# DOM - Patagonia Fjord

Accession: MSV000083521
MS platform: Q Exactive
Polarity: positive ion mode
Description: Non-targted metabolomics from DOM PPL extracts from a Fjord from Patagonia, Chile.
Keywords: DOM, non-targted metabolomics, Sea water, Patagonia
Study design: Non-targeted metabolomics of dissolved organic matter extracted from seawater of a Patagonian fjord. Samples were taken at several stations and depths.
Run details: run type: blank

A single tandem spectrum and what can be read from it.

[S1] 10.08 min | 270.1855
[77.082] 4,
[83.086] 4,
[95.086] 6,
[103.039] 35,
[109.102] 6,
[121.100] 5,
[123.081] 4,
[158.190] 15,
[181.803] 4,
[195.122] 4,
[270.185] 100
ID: Tentative composition C18H24NO+. This ion alone may not settle the call.
